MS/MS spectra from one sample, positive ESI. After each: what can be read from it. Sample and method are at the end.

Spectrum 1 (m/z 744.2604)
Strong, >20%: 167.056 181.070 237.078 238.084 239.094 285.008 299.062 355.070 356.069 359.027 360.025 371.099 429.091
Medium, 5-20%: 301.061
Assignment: Likely siloxane background ion. RT 559 s.

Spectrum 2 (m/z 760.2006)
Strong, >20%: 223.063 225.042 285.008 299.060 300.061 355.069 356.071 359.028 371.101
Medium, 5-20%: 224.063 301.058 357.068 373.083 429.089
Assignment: Likely siloxane background ion. RT 584 s.

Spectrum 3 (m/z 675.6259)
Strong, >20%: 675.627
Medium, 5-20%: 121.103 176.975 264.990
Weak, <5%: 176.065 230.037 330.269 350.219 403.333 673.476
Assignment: Best ion formula, uncertain: C42H84NaO4+. Another ion of the same compound would help confirm this. RT 599 s.

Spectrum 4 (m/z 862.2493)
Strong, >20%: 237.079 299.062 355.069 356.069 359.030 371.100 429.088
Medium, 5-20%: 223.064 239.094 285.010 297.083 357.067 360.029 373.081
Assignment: Likely siloxane background ion. RT 617 s.

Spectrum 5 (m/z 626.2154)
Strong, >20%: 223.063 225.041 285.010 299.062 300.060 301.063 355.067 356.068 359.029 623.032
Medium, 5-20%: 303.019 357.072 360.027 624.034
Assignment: Likely siloxane background ion. RT 559 s.

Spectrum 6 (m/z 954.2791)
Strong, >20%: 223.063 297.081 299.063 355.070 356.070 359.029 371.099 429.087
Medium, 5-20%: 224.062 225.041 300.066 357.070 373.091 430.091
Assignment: Likely siloxane background ion. RT 548 s.

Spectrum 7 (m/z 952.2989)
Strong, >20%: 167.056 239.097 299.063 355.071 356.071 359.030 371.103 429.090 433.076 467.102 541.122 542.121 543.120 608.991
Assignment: Likely siloxane background ion. A better scan would help confirm this. RT 593 s.

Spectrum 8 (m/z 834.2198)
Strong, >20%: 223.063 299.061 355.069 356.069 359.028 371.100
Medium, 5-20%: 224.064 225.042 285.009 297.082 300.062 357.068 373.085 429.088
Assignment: Likely siloxane background ion. RT 617 s.

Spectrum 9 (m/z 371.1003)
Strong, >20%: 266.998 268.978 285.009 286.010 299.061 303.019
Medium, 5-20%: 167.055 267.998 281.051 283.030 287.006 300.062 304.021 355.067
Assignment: Likely siloxane background ion. RT 557 s.

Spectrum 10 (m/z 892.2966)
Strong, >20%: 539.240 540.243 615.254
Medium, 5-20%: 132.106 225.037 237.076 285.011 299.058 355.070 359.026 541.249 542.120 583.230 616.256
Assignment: Likely siloxane background ion. A better scan would help confirm this. RT 618 s.

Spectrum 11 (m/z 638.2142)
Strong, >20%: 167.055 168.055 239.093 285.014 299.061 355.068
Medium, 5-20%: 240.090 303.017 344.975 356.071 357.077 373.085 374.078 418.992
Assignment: Likely siloxane background ion. RT 606 s.

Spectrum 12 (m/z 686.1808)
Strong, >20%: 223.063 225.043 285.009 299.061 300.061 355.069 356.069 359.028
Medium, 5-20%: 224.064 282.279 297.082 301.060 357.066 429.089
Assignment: Likely siloxane background ion. RT 557 s.

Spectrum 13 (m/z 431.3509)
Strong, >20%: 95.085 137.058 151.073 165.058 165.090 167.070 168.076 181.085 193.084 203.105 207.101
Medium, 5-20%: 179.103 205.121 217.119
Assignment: Ion formula C28H47O3+; adduct and structure open. A better scan would help confirm this. RT 552 s.

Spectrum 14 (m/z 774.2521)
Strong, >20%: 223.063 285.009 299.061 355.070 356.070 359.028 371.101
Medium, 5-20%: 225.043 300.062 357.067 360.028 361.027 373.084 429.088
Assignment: Likely siloxane background ion. RT 618 s.

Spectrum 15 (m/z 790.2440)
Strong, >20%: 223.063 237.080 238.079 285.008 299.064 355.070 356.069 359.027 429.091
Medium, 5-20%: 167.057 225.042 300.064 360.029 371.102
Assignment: Likely siloxane background ion. RT 588 s.

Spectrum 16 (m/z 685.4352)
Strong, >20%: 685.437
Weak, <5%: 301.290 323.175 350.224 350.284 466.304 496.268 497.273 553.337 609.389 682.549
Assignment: Best ion formula, uncertain: C42H63NaO4P+. Another ion of the same compound would help confirm this. RT 615 s.

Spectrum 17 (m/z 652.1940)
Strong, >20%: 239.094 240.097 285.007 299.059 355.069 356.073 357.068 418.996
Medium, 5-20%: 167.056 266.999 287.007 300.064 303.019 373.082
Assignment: Likely siloxane background ion. RT 608 s.

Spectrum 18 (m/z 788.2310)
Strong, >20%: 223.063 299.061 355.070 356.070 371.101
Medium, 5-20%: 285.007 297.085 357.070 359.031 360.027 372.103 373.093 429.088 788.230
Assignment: Likely siloxane background ion. RT 584 s.

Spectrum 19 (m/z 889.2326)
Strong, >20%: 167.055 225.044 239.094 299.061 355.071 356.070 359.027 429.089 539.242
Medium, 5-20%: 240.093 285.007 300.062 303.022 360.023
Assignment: Likely siloxane background ion. RT 595 s.

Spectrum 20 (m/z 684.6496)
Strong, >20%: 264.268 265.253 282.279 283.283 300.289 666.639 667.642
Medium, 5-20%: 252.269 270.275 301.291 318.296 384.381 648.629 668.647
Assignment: A weak lead: Cer 42:0;O4, C42H85NO5, [M+H]+. RT 550 s.
Peak formulas, by exact mass: 252.269 = C17H34N+; 264.268 = C18H34N+; 265.253 = C18H33O+; 282.279 = C18H36NO+; 300.289 = C18H38NO2+; 648.629 = C42H82NO3+ loss of 2 H2O; 666.639 = C42H84NO4+ loss of H2O

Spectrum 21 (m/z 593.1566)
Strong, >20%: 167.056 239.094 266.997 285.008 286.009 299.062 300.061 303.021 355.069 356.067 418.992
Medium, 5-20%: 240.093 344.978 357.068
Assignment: Likely siloxane background ion. RT 607 s.

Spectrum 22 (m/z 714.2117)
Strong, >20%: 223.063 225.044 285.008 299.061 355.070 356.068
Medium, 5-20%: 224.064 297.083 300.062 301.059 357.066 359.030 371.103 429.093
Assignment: Likely siloxane background ion. RT 557 s.

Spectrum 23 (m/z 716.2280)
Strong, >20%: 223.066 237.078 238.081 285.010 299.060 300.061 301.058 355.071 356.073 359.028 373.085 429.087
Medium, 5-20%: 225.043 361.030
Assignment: Likely siloxane background ion. RT 561 s.

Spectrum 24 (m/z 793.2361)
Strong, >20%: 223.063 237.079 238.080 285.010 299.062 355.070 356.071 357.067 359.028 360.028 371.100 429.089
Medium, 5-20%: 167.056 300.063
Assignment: Likely siloxane background ion. RT 586 s.

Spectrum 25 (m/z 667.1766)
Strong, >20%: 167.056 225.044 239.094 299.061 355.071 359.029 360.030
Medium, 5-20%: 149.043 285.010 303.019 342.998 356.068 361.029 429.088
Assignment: Likely siloxane background ion. RT 560 s.

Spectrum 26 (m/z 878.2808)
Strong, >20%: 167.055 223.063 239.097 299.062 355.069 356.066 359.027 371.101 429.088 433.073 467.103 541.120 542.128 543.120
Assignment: Likely siloxane background ion. RT 565 s.

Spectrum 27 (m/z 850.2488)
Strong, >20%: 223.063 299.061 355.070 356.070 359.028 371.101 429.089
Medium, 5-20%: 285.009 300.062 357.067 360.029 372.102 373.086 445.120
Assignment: Likely siloxane background ion. RT 566 s.

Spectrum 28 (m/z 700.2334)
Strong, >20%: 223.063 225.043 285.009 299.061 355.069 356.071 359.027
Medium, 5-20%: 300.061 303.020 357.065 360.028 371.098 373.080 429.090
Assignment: Likely siloxane background ion. RT 585 s.

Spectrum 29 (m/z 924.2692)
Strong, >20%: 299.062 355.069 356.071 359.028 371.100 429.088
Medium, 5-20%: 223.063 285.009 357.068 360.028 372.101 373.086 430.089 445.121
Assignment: Likely siloxane background ion. RT 595 s.

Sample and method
Acquired on: maXis
Study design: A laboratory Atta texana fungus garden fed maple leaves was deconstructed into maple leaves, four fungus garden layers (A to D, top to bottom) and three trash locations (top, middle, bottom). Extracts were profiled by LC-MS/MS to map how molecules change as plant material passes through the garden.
Run type: blank
Method: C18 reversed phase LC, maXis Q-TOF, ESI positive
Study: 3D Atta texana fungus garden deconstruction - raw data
Tags: Atta texana, Fungus-growing Atta texana
